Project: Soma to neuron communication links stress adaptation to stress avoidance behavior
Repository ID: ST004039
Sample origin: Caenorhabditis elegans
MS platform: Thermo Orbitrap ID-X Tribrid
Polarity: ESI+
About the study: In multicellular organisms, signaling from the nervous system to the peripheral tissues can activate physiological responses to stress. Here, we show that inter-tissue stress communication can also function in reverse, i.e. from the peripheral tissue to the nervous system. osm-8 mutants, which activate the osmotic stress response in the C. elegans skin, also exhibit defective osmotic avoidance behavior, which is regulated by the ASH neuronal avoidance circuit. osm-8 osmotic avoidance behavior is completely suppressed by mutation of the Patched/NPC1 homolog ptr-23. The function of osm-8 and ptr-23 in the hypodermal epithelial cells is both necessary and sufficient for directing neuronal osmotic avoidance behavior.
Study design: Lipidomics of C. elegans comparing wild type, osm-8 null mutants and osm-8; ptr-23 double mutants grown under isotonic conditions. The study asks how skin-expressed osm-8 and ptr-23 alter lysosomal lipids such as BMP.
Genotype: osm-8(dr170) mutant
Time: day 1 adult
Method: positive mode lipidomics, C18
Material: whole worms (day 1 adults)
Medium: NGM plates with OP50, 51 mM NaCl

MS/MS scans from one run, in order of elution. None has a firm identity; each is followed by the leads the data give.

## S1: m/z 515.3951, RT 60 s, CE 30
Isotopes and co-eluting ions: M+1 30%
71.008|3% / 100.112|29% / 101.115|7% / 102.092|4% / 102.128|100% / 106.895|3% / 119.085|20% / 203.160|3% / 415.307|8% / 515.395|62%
Tentative formulas, best first: C30H51N4O3+ (69% of fragment height). If right, neutral C30H50N4O3, [M+H]+. Assuming C30H51N4O3+: peaks explained: 119.085 C9H11+, 102.128 C6H16N+, 102.092 C5H12NO+, 100.112 C6H14N+.

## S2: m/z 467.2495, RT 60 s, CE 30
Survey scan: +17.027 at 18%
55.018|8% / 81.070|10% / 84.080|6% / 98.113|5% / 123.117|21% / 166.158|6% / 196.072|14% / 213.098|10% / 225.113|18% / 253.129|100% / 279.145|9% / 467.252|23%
Tentative formulas, best first: C22H35N4O7+ (94% of fragment height). Fragments with one fitting formula: 166.158 C11H20N+, 123.117 C9H15+, 84.080 C5H10N+, 81.070 C6H9+, 55.018 C3H3O+.

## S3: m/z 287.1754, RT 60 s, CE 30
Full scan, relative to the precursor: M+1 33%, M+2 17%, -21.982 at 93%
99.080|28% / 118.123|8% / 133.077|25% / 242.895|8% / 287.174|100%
Best ion formula, uncertain: C17H23N2O2+. This scan alone may not settle the call.
Peaks: 99.080: C6H11O+ (loss of C11H12N2O); 118.123: C6H16NO+ (loss of C11H7NO); 133.077: C8H9N2+ (loss of C9H14O2); 287.174: C17H23N2O2+ (precursor)

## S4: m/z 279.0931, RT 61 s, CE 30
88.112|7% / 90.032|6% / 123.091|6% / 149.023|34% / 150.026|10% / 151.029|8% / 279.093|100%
Fragments with one fitting formula: 123.091 C7H11N2+. The spectrum may be mixed.

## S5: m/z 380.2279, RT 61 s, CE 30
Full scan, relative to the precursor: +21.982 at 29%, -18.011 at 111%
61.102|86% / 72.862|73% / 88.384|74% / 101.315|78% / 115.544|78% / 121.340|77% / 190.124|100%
Best ion formula, uncertain: C17H34NO8+. Another ion of the same compound would help confirm this. Some main peaks are unassigned, so the spectrum may be mixed.

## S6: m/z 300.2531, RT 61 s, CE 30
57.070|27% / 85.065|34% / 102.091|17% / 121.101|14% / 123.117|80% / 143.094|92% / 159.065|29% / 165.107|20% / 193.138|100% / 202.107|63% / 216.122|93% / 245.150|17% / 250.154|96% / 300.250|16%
Best ion formula, uncertain: C17H34NO3+. This scan alone may not settle the call. Some main peaks are unassigned, so the spectrum may be mixed. The spectrum may be mixed.

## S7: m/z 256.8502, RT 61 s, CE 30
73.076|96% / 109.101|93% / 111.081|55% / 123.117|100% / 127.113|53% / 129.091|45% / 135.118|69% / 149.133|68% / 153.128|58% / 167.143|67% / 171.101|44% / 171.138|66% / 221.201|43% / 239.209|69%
Unknown. The spectrum may be mixed.

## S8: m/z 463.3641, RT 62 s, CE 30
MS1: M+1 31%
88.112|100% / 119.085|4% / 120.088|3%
Tentative formulas, best first: C26H47N4O3+ (84% of fragment height). If right, neutral C26H46N4O3, [M+H]+. Assuming C26H47N4O3+: peaks explained: 119.085 C9H11+, 88.112 C5H14N+.

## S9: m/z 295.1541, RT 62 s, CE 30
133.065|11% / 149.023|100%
C16H23O5+; most likely C16H22O5 as [M+H]+. No structure assigned. Class: Benzene and substituted derivatives. The spectrum may be mixed.
Structure candidates for C16H22O5 [M+H]+, most likely first: 0.16 Mono(2-ethyl-5-hydroxyhexyl)phthalate, CCC(CCC(C)O)COC(=O)c1ccccc1C(=O)O; 0.03 butyl 2-butylperoxycarbonylbenzoate, CCCCOOC(=O)c1ccccc1C(=O)OCCCC; 0.81 other
Peaks: 133.065: C9H9O+ (loss of C7H14O4); 149.023: C8H5O3+ (loss of C8H18O2)

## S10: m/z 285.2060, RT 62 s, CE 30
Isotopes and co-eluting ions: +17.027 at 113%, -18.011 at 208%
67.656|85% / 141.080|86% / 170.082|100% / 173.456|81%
Best ion formula, uncertain: C16H29O4+. This scan alone may not settle the call. Some main peaks are unassigned, so the spectrum may be mixed.

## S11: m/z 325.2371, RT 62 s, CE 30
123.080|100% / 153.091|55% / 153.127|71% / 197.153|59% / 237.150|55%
Best ion formula, uncertain: C19H33O4+. Another ion of the same compound would help confirm this. The spectrum may be mixed.
Peaks: 123.080: C8H11O+; 153.091: C9H13O2+ (loss of C10H20O2); 153.127: C10H17O+ (loss of C9H16O3); 197.153: C12H21O2+ (loss of C7H12O2)

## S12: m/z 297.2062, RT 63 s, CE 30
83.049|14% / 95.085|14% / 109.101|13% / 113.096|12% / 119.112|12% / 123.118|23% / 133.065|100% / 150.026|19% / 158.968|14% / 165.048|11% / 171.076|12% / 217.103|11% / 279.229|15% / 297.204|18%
Best ion formula, uncertain: C17H29O4+. This scan alone may not settle the call. The spectrum may be mixed.
Structure candidates for C17H28O4 [M+H]+, most likely first: 0.22 10-Deoxymethynolide, CCC1OC(=O)C(C)C(O)C(C)CC(C)C(=O)C=CC1C; 0.07 CC1CCC2C(C)C(C)OC3COC4(C)CCC1C32OO4; 0.03 CCCC1C(=O)C(C(=O)OC)C(C(C)C)C(C(C)C)C1=O; 0.68 other
Peaks: 83.049: C5H7O+; 95.085: C7H11+; 109.101: C8H13+ (loss of C9H16O4); 113.096: C7H13O+ (loss of C10H16O3); 133.065: C9H9O+ (loss of C8H20O3); 297.204: C17H29O4+ (precursor)

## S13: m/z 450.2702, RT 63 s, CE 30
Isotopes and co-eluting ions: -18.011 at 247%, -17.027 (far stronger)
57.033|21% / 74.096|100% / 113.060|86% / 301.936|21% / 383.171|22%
Tentative formulas, best first: C21H40NO9+ (72% of fragment height). Fragments with one fitting formula: 113.060 C6H9O2+, 74.096 C4H12N+, 57.033 C3H5O+.

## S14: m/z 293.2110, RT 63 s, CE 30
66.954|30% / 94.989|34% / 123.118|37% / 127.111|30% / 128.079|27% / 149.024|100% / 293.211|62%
Best ion formula, uncertain: C18H29O3+. This scan alone may not settle the call. The spectrum may be mixed.

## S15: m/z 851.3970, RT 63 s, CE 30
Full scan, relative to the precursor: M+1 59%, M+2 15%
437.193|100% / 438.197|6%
Best ion formula, uncertain: C48H60NaO12+.
Peaks: 437.193: C24H30NaO6+

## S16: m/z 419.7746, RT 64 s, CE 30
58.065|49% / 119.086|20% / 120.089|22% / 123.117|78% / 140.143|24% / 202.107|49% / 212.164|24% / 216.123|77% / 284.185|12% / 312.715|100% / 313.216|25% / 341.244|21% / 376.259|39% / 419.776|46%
Reads as multiply charged ion. Another ion of the same compound would help confirm this. The spectrum may be mixed.

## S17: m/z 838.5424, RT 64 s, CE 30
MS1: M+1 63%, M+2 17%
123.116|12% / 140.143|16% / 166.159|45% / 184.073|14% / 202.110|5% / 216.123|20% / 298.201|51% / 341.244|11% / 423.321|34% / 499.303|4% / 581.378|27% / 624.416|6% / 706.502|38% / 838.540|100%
Fragments with one fitting formula: 166.159 C11H20N+, 140.143 C9H18N+, 123.116 C9H15+.

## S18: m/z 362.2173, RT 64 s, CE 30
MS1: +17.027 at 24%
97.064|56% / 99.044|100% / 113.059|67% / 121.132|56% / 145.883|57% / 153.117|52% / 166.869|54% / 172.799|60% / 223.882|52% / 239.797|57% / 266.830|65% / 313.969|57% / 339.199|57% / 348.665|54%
Composition C17H32NO7+; not identified further. This scan alone may not settle the call. Some main peaks are unassigned, so the spectrum may be mixed.

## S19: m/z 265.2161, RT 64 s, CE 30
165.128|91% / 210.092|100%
Best ion formula, uncertain: C17H29O2+. This scan alone may not settle the call.

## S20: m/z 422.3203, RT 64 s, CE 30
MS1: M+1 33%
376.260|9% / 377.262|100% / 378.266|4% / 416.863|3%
Best ion formula, uncertain: C23H41N4O3+. What was isolated is the M+1 isotope of that ion.

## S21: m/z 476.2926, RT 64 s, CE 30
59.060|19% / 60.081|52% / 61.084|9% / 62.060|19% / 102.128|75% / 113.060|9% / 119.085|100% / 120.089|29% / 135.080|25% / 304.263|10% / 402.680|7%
Fragments with one fitting formula: 135.080 C9H11O+, 119.085 C9H11+, 113.060 C6H9O2+, 102.128 C6H16N+, 62.060 C2H8NO+, 60.081 C3H10N+, 59.060 C2H7N2+.

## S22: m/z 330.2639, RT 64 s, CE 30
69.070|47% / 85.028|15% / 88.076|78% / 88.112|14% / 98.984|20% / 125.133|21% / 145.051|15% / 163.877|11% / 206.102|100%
Best ion formula, uncertain: C18H36NO4+. This scan alone may not settle the call. The spectrum may be mixed.
Peaks: 69.070: C5H9+; 85.028: C4H5O2+; 88.076: C4H10NO+; 88.112: C5H14N+; 125.133: C9H17+

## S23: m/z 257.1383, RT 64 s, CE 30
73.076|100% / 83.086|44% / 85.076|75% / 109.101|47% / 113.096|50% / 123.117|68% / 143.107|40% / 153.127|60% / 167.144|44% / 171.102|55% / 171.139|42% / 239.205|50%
Best ion formula, uncertain: C13H21O5+. Another ion of the same compound would help confirm this. The spectrum may be mixed.
Peaks: 83.086: C6H11+ (loss of C7H10O5); 109.101: C8H13+ (loss of C5H8O5); 113.096: C7H13O+ (loss of C6H8O4); 123.117: C9H15+ (loss of C4H6O5); 143.107: C8H15O2+ (loss of C5H6O3); 153.127: C10H17O+ (loss of C3H4O4); 171.102: C9H15O3+ (loss of C4H6O2)

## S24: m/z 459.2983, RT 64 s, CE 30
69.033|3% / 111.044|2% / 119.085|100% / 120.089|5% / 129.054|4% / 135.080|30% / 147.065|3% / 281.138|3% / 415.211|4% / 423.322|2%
Tentative formulas, best first: C23H44N2O5P+ (90% of fragment height). If right, neutral C23H43N2O5P, [M+H]+. Assuming C23H44N2O5P+: main product ions: 135.080 C9H11O+, 119.085 C9H11+. The spectrum may be mixed.

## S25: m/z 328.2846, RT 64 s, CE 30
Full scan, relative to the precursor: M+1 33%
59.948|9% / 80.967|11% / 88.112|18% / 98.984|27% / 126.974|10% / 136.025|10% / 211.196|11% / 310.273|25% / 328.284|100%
Best ion formula, uncertain: C19H38NO3+.

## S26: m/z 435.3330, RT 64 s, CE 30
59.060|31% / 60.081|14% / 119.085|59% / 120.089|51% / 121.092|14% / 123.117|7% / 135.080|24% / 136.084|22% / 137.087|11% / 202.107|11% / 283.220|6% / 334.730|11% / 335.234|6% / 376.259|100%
Precursor loses C3H9N to 376.259. Fragments with one fitting formula: 135.080 C9H11O+, 123.117 C9H15+, 119.085 C9H11+, 60.081 C3H10N+, 59.060 C2H7N2+. The spectrum may be mixed.

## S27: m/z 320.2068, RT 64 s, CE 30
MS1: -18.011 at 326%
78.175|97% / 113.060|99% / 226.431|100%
Composition C15H30NO6+; not identified further. This scan alone may not settle the call. Some main peaks are unassigned, so the spectrum may be mixed.

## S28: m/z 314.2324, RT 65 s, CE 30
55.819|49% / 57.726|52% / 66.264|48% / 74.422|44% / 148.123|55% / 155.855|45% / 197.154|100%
Best ion formula, uncertain: C17H32NO4+. Some main peaks are unassigned, so the spectrum may be mixed. The spectrum may be mixed.

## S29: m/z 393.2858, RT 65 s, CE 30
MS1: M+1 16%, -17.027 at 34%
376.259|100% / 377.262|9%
Best ion formula, uncertain: C21H37N4O3+.
Structure candidates for C21H33N3O3 [M+NH4]+, most likely first: 0.46 CC(C)(C)C(=O)Nc1cc(NC(=O)C(C)(C)C)cc(NC(=O)C(C)(C)C)c1; 0.54 other
Peaks: 376.259: C21H34N3O3+ (loss of NH3)
